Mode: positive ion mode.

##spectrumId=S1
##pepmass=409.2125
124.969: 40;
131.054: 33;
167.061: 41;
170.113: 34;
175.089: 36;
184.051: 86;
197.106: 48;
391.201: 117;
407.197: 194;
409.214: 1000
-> Ion formula probably C24H29N2O4+. A better scan would help confirm this. Observed at 158 s.

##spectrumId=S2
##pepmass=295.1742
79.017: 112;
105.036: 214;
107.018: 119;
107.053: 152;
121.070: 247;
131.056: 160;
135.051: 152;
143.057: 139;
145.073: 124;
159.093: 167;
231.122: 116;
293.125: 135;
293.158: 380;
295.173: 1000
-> Not annotated. Observed at 200 s.

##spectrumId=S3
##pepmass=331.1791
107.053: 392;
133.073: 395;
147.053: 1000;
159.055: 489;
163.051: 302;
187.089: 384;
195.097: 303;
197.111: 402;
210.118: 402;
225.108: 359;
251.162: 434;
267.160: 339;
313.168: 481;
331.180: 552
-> Neutral losses: H2O to 313.168. Observed at 277 s.

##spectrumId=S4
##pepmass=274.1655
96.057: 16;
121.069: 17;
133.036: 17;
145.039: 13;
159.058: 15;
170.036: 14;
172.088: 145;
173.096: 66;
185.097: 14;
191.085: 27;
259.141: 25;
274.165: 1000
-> Tentative formulas, best first: C13H24NO5+ (57% of fragment height). The first would be C13H23NO5 as [M+H]+. Under C13H24NO5+: fragment formulas: 185.097 C13H13O+, 173.096 C12H13O+. Observed at 185 s.

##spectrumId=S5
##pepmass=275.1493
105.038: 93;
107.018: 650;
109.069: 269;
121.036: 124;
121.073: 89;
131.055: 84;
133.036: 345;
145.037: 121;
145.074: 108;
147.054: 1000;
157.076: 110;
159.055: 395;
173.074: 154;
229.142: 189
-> Low-mass fragments fit 157.076 C10H9N2+. Observed at 227 s.

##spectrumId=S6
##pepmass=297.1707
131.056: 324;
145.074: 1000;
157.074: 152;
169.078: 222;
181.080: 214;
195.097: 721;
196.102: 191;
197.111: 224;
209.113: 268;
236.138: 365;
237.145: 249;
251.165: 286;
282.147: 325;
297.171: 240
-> Neutral losses: CH2O2 to 251.165. Observed at 231 s.

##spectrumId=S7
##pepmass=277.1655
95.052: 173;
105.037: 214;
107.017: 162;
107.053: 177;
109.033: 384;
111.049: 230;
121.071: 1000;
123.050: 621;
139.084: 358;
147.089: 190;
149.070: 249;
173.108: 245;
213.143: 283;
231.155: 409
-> Low-mass fragments fit 149.070 C8H9N2O+. Observed at 210 s.

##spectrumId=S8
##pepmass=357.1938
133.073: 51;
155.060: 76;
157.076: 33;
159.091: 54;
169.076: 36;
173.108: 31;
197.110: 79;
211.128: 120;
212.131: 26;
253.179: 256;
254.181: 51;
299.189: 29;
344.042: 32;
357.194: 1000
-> Low-mass fragments fit 157.076 C10H9N2+. Observed at 260 s.

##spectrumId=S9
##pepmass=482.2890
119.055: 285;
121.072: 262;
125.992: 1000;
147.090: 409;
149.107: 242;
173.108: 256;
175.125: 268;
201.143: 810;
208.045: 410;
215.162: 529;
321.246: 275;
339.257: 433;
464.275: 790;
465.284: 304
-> Low-mass fragments fit 149.107 C9H13N2+. Observed at 233 s.

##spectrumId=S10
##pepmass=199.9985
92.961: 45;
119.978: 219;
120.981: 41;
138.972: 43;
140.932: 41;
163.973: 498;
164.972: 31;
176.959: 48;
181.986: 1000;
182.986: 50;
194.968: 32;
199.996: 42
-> Reads as inorganic or metal-containing ion. Estimated probability 0.80. Observed at 31 s.

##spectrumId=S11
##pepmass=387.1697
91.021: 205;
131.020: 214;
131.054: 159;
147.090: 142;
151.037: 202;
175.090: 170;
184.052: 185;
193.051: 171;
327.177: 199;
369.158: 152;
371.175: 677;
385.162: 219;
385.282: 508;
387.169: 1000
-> Neutral losses: H2O to 369.158. Observed at 216 s.

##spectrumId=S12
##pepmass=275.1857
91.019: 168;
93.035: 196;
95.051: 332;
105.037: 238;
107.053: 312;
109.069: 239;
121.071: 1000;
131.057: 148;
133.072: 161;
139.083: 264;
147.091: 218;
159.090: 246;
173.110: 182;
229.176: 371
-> Low-mass fragments fit 147.091 C9H11N2+. Observed at 233 s.

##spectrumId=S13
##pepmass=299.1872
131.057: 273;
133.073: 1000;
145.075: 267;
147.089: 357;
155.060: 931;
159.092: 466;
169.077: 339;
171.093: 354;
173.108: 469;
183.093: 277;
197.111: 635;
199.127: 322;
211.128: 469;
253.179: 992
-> Low-mass fragments fit 159.092 C10H11N2+. Observed at 282 s.

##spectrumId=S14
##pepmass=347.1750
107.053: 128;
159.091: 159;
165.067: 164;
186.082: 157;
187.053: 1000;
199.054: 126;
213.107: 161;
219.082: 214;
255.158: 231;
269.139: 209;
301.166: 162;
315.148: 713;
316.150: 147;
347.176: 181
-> Neutral losses: CH4O to 315.148. Observed at 249 s.

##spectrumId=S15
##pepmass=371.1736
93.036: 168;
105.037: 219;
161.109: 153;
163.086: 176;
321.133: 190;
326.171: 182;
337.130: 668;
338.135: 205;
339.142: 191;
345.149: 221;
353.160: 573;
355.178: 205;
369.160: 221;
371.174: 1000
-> Low-mass fragments fit 163.086 C9H11N2O+. Observed at 248 s.

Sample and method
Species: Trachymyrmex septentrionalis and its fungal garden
MS platform: impact HD
Sample: extract: dichloromethane:methanol 2:1; latitude and longitude as deposited: 34.69 N, 78.62 W; material: fungus garden
Dataset: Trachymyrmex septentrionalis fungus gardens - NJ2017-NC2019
Tags: Trachymyrmex septentrionalis, Fungus garden, Fungus-growing ants
Accession: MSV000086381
